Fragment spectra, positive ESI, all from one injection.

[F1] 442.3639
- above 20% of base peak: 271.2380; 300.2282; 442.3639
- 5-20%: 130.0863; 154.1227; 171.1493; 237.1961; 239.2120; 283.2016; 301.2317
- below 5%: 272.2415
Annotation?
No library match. Candidate ion formulas, none certain: C24H48N3O4+, score 0.37. Low-mass fragments fit 171.1493 C9H19N2O+, 154.1227 C9H16NO+, 130.0863 C6H12NO2+. Retention 4.1 min.

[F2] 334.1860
- above 20% of base peak: 101.0598 [C5H9O2+]; 109.0648 [C7H9O+]; 111.0442 [C6H7O2+]; 111.0805 [C7H11O+]; 113.0597 [C6H9O2+]; 115.0755 [C6H11O2+]; 123.0805 [C8H11O+]; 131.0703 [C6H11O3+]; 137.0961 [C9H13O+ (loss of C6H15NO6)]; 149.0599 [C9H9O2+ (loss of C6H19NO5)]; 169.0859 [C9H13O3+ (loss of C6H15NO4)]
- 5-20%: 107.0855 [C8H11+]; 109.1012 [C8H13+]; 113.0959 [C7H13O+]; 119.0854 [C9H11+]; 121.0647 [C8H9O+]; 121.1012 [C9H13+]; 125.0597 [C7H9O2+]; 127.0753 [C7H11O2+]; 139.0754 [C8H11O2+ (loss of C7H17NO5)]; 141.0909 [C8H13O2+ (loss of C7H15NO5)]; 153.0910 [C9H13O2+ (loss of C6H15NO5)]; 155.1067 [C9H15O2+ (loss of C6H13NO5)]; 157.0863 [C8H13O3+ (loss of C7H15NO4)]; 165.0909 [C10H13O2+ (loss of C5H15NO5)]; 167.0703 [C9H11O3+ (loss of C6H17NO4)]; 170.0892; 171.1012 [C9H15O3+ (loss of C6H13NO4)]; 179.1066 [C11H15O2+ (loss of C4H13NO5)]; 293.1360; 334.1862 [precursor]
- below 5%: 107.8830; 114.0677; 183.1025; 217.0640; 220.0425
Identity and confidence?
Likely formula C15H24O7 ([M+NH4]+, ion C15H28NO7+). Confidence 0.87. Retention 4.4 min.

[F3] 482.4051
- above 20% of base peak: 133.0859; 177.1120; 283.1751 [C12H27O7+ (loss of C13H29N)]
- 5-20%: 123.0802 [C8H11O+]; 284.1785
- below 5%: 123.0416; 130.0862; 195.1225 [C8H19O5+]; 239.1488 [C10H23O6+]
Best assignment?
Likely formula C25H52O7 ([M+NH4]+, ion C25H56NO7+). Confidence 0.89. Retention 8.0 min.
Candidates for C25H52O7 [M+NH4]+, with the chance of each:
24% CCCCCCCCCCCCCOCCOCCOCCOCCOCCOCCO
8% CCCCCCCCCCCC(C)OCCOCCOCCOCCOCCOCCO (in silico)
68% none of these

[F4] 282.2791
- above 20% of base peak: 121.1012 [C9H13+ (loss of C9H23NO)]; 135.1168 [C10H15+ (loss of C8H21NO)]; 149.1325 [C11H17+ (loss of C7H19NO)]; 247.2420 [C18H31+ (loss of H2O + NH3)]; 265.2527 [C18H33O+ (loss of NH3)]; 282.2791 [precursor]
- 5-20%: 100.0757 [C5H10NO+ (loss of C13H26)]; 107.0855 [C8H11+ (loss of C10H25NO)]; 109.1012 [C8H13+ (loss of C10H23NO)]; 111.0804 [C7H11O+ (loss of C11H25N)]; 111.1168 [C8H15+ (loss of C10H21NO)]; 114.0913 [C6H12NO+ (loss of C12H24)]; 123.1168 [C9H15+ (loss of C9H21NO)]; 125.0963 [C8H13O+ (loss of C10H23N)]; 128.1070 [C7H14NO+ (loss of C11H22)]; 139.1118 [C9H15O+ (loss of C9H21N)]; 142.1227 [C8H16NO+ (loss of C10H20)]; 156.1385 [C9H18NO+ (loss of C9H18)]; 163.1481; 177.1640; 191.1795
- below 5%: 123.0804 [C8H11O+ (loss of C10H25N)]; 125.1326 [C9H17+ (loss of C9H19NO)]; 137.1324 [C10H17+ (loss of C8H19NO)]; 151.1483 [C11H19+ (loss of C7H17NO)]; 153.1273 [C10H17O+ (loss of C8H19N)]; 165.1637 [C12H21+ (loss of C6H15NO)]; 167.1431 [C11H19O+ (loss of C7H17N)]; 170.1544 [C10H20NO+ (loss of C8H16)]; 184.1696 [C11H22NO+ (loss of C7H14)]; 198.1853 [C12H24NO+ (loss of C6H12)]; 212.2010 [C13H26NO+ (loss of C5H10)]; 226.2166 [C14H28NO+ (loss of C4H8)]; 240.2680 [C16H34N+ (loss of C2H2O)]; 248.2455; 266.2556
Which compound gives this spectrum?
Tentatively the lipid FA 18:1 amide (C18H35NO, [M+H]+). Confidence 0.52. Retention 8.2 min.

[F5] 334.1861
- above 20% of base peak: 101.0598 [C5H9O2+]; 109.0649 [C7H9O+]; 111.0441 [C6H7O2+]; 111.0805 [C7H11O+]; 113.0598 [C6H9O2+]; 115.0753 [C6H11O2+]; 123.0805 [C8H11O+]; 131.0704 [C6H11O3+]; 137.0961 [C9H13O+ (loss of C6H15NO6)]; 149.0598 [C9H9O2+ (loss of C6H19NO5)]; 169.0859 [C9H13O3+ (loss of C6H15NO4)]
- 5-20%: 109.1012 [C8H13+]; 114.0632; 121.0650 [C8H9O+]; 121.1014 [C9H13+]; 125.0597 [C7H9O2+]; 127.0755 [C7H11O2+]; 139.0752 [C8H11O2+ (loss of C7H17NO5)]; 139.9146; 141.0909 [C8H13O2+ (loss of C7H15NO5)]; 147.0806 [C10H11O+ (loss of C5H17NO6)]; 150.0631; 151.1176; 155.1065 [C9H15O2+ (loss of C6H13NO5)]; 162.9220; 165.0909 [C10H13O2+ (loss of C5H15NO5)]; 167.0704 [C9H11O3+ (loss of C6H17NO4)]; 171.1016 [C9H15O3+ (loss of C6H13NO4)]; 183.9753; 247.0578; 293.1359; 314.0396; 314.0540; 334.1865 [precursor]
- below 5%: 234.0183; 296.2652
Best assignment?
Likely formula C15H24O7 ([M+NH4]+, ion C15H28NO7+). Confidence 0.86. Retention 4.5 min.

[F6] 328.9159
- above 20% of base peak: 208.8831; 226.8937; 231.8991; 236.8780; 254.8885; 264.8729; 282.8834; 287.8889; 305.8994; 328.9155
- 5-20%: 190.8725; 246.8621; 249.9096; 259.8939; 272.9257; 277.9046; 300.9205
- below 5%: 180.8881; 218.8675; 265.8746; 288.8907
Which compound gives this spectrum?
Reads as inorganic or metal-containing ion. Confidence 0.80. Retention 11.0 min.

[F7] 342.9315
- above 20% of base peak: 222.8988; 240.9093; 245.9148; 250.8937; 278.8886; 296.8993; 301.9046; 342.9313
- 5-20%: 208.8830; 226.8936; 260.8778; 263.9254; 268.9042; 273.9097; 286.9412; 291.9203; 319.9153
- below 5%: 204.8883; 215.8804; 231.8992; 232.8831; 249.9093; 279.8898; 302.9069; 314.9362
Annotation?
Reads as inorganic or metal-containing ion. Confidence 0.80. Retention 11.0 min.

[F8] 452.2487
- above 20% of base peak: 101.0598 [C5H9O2+]; 109.0648 [C7H9O+]; 111.0805 [C7H11O+]; 113.0598 [C6H9O2+]; 115.0756 [C6H11O2+]; 123.0804 [C8H11O+]; 131.0702 [C6H11O3+]; 141.0910 [C8H13O2+]; 452.2500 [precursor]
- 5-20%: 100.0474; 107.0854 [C8H11+]; 112.0839; 121.1013 [C9H13+]; 124.0837; 127.0755 [C7H11O2+]; 137.0571; 137.0961 [C9H13O+]; 139.0753 [C8H11O2+]; 141.0862; 142.0989; 169.0862 [C9H13O3+]; 240.2130; 307.2809; 381.3416
Which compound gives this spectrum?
Best ion formula, uncertain: C20H38NO10+. Confidence 0.55. Retention 6.5 min.

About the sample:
Organism or sample type: Mus musculus
Instrument: Q Exactive
Extract: methanol-water (1:1), C18 fractions
Method: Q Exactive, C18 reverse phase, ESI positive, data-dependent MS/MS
Material: primary neuronal culture
Project: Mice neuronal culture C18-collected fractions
Keywords: Mice neuronal cultures
